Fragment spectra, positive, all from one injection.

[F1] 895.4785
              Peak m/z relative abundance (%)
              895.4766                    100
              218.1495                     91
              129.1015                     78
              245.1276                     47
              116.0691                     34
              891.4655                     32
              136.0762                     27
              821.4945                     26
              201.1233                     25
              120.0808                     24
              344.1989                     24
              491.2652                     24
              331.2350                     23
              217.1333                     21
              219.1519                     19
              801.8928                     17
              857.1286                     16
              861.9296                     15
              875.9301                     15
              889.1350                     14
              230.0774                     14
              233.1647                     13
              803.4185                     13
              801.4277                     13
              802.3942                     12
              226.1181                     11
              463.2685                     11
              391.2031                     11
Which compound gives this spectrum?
Small ions: 136.0762 C8H10NO+. Commonly read as 136.0762 (tyrosine immonium), though other structures fit. Eluted at 6.1 min.

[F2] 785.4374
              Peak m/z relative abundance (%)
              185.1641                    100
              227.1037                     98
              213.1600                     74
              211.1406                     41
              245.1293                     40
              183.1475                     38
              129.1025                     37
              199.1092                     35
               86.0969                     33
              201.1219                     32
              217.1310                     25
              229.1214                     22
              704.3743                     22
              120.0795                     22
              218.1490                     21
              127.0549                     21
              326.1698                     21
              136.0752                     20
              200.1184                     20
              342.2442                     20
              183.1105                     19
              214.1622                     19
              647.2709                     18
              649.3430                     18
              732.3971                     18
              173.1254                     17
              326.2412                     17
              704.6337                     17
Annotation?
Small ions: 127.0549 C10H7+, 86.0969 C5H12N+. Commonly read as 86.0969 (leucine or isoleucine immonium), though other structures fit. Eluted at 6.1 min.

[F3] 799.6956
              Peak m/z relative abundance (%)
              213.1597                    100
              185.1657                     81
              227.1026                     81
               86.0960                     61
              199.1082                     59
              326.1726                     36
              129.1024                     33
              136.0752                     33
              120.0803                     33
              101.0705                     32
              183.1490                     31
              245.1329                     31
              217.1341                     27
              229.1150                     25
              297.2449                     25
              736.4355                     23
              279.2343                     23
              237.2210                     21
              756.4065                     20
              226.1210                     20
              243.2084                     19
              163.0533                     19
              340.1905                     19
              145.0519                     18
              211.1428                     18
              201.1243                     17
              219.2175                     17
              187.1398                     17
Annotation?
Small ions: 101.0705 C4H9N2O+, 86.0960 C5H12N+. Commonly read as 86.0960 (leucine or isoleucine immonium), though other structures fit. Eluted at 6.0 min.

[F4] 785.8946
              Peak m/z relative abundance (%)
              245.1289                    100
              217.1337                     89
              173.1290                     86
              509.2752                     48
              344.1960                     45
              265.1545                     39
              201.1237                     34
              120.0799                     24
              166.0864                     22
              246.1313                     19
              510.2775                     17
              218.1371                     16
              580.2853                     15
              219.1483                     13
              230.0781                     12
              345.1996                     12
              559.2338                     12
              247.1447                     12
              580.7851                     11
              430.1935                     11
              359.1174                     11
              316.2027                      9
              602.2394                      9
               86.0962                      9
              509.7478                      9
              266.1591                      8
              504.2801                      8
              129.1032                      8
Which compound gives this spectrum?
Small ions: 86.0962 C5H12N+. Eluted at 6.1 min.

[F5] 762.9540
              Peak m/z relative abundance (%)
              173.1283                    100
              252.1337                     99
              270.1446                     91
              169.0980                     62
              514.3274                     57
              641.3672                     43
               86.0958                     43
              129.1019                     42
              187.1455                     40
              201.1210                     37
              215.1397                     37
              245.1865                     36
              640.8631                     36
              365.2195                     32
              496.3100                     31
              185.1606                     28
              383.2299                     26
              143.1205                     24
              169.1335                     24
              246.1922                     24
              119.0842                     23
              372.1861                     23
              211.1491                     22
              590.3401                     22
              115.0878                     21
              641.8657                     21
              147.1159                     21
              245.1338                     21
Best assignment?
Small ions: 169.1335 C9H17N2O+, 147.1159 C11H15+, 86.0958 C5H12N+. Commonly read as 86.0958 (leucine or isoleucine immonium), though other structures fit. Eluted at 5.9 min.

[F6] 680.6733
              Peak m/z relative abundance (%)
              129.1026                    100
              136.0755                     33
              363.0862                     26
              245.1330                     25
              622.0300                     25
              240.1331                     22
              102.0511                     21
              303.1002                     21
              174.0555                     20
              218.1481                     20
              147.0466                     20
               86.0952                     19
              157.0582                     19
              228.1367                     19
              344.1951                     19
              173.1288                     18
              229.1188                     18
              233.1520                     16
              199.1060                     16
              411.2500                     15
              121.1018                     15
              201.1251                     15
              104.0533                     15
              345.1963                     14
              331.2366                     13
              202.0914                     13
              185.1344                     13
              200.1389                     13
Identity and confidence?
Small ions: 121.1018 C9H13+. Eluted at 6.0 min.

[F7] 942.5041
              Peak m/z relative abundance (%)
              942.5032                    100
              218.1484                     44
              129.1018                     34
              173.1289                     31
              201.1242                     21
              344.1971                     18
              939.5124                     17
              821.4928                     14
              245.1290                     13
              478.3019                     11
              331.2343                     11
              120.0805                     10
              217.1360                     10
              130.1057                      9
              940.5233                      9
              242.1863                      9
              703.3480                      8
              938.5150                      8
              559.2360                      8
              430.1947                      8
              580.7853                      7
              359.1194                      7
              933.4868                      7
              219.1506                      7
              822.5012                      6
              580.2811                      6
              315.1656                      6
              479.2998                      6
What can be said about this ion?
Best ion formula, uncertain: C47H76NO18+. Another ion of the same compound would help confirm this. Eluted at 5.9 min.

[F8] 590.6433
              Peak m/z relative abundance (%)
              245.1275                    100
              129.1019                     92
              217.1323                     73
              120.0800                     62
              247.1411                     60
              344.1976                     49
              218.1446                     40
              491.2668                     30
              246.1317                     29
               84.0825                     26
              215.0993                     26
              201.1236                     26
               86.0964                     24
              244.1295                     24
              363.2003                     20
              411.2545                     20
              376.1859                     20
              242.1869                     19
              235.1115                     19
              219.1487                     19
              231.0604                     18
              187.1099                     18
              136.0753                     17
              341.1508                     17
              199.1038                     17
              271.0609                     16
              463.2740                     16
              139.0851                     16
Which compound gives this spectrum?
Small ions: 86.0964 C5H12N+. Commonly read as 86.0964 (leucine or isoleucine immonium), though other structures fit. Eluted at 6.0 min.

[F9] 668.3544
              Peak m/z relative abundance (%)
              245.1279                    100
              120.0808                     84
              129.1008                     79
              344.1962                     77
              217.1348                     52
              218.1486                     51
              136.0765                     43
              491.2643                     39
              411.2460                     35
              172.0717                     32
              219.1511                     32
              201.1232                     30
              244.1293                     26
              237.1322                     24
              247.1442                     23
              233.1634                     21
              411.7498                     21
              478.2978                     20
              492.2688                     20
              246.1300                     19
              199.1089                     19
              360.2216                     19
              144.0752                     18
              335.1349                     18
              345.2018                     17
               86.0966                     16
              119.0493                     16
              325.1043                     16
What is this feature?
Small ions: 86.0966 C5H12N+. Commonly read as 86.0966 (leucine or isoleucine immonium), though other structures fit. Eluted at 6.0 min.

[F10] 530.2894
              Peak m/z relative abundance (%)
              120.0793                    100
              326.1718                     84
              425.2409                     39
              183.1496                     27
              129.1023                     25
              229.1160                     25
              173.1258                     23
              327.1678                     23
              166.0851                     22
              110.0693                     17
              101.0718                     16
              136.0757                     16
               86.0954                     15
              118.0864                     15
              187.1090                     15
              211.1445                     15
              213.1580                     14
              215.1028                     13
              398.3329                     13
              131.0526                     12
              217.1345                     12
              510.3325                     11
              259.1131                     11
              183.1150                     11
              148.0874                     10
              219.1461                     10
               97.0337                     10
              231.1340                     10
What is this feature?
Small ions: 136.0757 C8H10NO+, 118.0864 C5H12NO2+, 86.0954 C5H12N+. Commonly read as 136.0757 (tyrosine immonium), 86.0954 (leucine or isoleucine immonium), though other structures fit. Eluted at 5.9 min.

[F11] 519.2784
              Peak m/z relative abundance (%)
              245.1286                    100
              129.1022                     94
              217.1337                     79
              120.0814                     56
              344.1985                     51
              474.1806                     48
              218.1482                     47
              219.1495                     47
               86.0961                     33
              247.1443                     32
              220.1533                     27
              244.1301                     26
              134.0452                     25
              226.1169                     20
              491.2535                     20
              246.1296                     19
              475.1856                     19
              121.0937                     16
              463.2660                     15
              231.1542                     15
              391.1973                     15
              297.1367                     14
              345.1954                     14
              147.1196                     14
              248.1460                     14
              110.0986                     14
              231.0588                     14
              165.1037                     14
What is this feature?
Small ions: 86.0961 C5H12N+. Commonly read as 86.0961 (leucine or isoleucine immonium), though other structures fit. Eluted at 6.0 min.

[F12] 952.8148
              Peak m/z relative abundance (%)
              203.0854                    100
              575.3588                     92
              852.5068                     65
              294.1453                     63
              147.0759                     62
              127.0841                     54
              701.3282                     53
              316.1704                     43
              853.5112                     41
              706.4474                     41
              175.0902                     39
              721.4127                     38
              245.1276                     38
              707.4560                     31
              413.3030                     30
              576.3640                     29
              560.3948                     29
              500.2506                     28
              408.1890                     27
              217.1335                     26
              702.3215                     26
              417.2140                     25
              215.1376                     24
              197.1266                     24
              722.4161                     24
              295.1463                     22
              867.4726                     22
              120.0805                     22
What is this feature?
Small ions: 147.0759 C5H11N2O3+. Eluted at 5.8 min.

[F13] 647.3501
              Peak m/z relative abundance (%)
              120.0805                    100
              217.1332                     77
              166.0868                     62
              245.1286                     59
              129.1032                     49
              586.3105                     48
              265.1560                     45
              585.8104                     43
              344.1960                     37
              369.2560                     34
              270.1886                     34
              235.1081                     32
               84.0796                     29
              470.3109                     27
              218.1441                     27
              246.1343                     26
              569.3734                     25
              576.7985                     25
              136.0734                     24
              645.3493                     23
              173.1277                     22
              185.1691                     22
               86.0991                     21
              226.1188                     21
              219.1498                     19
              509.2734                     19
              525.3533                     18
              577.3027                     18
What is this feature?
Small ions: 166.0868 C9H12NO2+. Eluted at 6.0 min.

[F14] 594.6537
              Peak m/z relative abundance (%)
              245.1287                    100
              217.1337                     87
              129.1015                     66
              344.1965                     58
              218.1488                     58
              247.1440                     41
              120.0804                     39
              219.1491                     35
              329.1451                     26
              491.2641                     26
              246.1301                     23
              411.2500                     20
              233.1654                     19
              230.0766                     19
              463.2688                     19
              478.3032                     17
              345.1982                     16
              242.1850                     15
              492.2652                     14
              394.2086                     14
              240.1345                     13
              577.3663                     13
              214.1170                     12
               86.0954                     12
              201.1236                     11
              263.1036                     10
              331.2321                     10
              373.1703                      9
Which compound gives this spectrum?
Small ions: 86.0954 C5H12N+. Eluted at 5.9 min.

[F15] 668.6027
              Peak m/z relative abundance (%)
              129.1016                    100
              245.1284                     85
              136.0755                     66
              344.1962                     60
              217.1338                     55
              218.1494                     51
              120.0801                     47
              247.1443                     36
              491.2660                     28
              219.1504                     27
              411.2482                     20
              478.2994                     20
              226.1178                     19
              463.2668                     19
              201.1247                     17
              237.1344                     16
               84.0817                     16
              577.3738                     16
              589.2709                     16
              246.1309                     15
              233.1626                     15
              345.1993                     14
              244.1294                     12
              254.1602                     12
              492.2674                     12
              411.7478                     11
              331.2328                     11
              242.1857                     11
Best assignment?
Unknown. Eluted at 6.1 min.

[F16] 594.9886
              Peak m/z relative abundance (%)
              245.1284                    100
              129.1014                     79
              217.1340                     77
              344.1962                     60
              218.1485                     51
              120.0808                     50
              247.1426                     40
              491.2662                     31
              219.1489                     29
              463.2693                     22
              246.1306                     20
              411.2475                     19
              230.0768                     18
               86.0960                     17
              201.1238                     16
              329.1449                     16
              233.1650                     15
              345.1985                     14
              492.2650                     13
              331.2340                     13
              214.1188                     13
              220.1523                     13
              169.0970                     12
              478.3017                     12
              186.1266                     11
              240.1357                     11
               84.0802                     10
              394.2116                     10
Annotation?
Small ions: 86.0960 C5H12N+, 84.0802 C5H10N+. Commonly read as 86.0960 (leucine or isoleucine immonium), though other structures fit. Eluted at 5.9 min.

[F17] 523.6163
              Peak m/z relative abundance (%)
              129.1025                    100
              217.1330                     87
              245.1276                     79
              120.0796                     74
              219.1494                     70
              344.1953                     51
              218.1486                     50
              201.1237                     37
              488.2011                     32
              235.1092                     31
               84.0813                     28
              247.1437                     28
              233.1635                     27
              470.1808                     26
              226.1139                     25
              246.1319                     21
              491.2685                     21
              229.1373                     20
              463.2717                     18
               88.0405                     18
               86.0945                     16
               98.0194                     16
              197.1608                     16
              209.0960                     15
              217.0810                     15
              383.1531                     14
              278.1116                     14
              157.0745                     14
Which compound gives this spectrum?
Small ions: 84.0813 C5H10N+. Commonly read as 84.0813 (lysine or pipecolate immonium), though other structures fit. Eluted at 6.0 min.

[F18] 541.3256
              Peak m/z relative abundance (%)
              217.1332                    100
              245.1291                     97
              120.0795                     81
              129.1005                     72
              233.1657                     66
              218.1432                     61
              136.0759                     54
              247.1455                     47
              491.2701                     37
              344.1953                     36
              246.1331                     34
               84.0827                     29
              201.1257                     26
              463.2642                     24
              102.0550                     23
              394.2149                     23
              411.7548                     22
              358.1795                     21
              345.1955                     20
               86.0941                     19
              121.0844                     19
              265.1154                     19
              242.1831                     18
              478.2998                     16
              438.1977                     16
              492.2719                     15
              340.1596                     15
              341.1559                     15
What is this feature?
Small ions: 136.0759 C8H10NO+, 102.0550 C4H8NO2+. Commonly read as 136.0759 (tyrosine immonium), though other structures fit. Eluted at 6.1 min.

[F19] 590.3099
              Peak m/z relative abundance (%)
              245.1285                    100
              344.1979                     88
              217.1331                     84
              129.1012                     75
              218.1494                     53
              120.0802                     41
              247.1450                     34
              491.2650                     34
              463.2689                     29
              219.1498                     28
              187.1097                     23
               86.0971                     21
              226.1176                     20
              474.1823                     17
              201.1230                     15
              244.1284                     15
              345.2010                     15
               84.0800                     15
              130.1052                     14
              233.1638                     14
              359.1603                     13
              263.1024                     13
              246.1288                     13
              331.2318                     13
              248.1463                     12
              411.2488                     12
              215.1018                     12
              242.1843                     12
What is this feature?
Small ions: 86.0971 C5H12N+, 84.0800 C5H10N+. Commonly read as 86.0971 (leucine or isoleucine immonium), though other structures fit. Eluted at 6.0 min.

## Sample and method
Species: Solanum tuberosum
Instrument: maXis Impact
Run details: treatment: Steamed; strain: Mountain Rose; flesh color: Red; material: potato tuber; method: C18 reversed-phase, positive polarity, maXis Impact
Dataset: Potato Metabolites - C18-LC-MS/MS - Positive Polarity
Tags: Potato metabolites
